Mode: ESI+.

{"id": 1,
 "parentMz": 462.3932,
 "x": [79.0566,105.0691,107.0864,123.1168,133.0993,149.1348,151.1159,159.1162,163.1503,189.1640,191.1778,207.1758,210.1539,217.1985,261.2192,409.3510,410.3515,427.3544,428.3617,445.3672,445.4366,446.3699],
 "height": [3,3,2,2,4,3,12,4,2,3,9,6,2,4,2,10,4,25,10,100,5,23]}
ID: C29H52NO3+; most likely C29H48O3 as [M+NH4]+. No structure assigned. Confidence 0.88. RT = 9.0 min.
Annotated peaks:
- 445.3672 C29H49O3+ (NH3 lost)
- 427.3544 C29H47O2+ (H2O + NH3 lost)
- 191.1778 C14H23+

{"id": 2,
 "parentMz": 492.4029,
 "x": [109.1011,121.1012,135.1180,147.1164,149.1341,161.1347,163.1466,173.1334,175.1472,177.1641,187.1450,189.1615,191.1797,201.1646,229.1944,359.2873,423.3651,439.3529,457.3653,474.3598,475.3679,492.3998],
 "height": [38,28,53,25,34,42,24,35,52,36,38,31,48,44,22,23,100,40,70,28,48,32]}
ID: Ion formula probably C30H54NO4+. A better scan would help confirm this. RT = 9.1 min

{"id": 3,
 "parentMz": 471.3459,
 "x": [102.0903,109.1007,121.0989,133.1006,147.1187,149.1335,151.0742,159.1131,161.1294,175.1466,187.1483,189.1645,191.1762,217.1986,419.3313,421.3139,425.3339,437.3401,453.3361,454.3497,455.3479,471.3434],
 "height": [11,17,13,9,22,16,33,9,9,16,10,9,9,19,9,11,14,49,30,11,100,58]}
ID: The ion is C30H47O4+. RT = 9.1 min

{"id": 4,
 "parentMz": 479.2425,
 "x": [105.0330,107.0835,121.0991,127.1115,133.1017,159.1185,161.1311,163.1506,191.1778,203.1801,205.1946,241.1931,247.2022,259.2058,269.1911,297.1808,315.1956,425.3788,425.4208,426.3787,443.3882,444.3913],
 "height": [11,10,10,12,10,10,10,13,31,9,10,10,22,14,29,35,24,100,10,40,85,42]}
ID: Ion formula probably C29H35O6+. A better scan would help confirm this. Much of the strong signal is not assigned to this ion. RT = 9.1 min

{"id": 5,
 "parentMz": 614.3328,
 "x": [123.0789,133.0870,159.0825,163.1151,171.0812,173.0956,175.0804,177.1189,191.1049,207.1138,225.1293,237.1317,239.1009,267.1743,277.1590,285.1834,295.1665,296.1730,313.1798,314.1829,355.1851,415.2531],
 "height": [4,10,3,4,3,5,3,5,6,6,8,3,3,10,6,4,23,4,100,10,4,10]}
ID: C34H48NO9+; most likely C34H44O9 as [M+NH4]+. No structure assigned. Confidence 0.86. RT = 9.1 min.
Annotated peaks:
- 313.1798 C20H25O3+
- 295.1665 C20H23O2+
- 277.1590 C20H21O+
- 267.1743 C19H23O+
- 191.1049 C12H15O2+
- 173.0956 C12H13O+

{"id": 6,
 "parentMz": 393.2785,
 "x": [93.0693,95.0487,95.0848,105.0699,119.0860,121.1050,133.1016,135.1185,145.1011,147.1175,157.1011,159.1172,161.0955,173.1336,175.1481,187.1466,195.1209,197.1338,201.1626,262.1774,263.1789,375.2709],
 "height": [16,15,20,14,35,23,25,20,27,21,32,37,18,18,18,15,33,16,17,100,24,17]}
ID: The ion is C27H37O2+. RT = 9.1 min

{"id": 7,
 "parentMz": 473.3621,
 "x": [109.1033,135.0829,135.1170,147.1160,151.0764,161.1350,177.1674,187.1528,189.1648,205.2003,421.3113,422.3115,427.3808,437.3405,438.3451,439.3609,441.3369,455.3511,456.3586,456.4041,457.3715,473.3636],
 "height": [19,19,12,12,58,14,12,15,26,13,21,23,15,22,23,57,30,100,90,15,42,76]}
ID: The ion is C30H49O4+. RT = 9.2 min

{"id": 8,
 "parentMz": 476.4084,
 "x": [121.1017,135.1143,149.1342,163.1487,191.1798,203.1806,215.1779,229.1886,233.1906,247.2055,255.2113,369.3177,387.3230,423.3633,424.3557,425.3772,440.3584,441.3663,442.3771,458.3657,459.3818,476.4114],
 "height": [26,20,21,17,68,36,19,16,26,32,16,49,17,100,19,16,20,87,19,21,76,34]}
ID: C30H54NO3+; most likely C30H50O3 as [M+NH4]+. No structure assigned. Confidence 0.89. RT = 9.2 min.
Annotated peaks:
- 476.4114 C30H54NO3+ (precursor)
- 459.3818 C30H51O3+ (NH3 lost)
- 442.3771 C30H50O2+•
- 424.3557 C29H46NO+ (CH8O2 lost)
- 423.3633 C30H47O+ (2 H2O + NH3 lost)
- 387.3230 C26H43O2+ (C4H11NO lost)
- 255.2113 C19H27+
- 247.2055 C17H27O+
- 233.1906 C16H25O+
- 215.1779 C16H23+
- 191.1798 C14H23+

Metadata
Source given for the study: eudicotyledons
Instrument: Maxis II q-TOF
Preparation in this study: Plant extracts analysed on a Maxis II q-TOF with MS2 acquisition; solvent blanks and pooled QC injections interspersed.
Study: Various plant parts
Tags: Euphorbia, LC-MS
MassIVE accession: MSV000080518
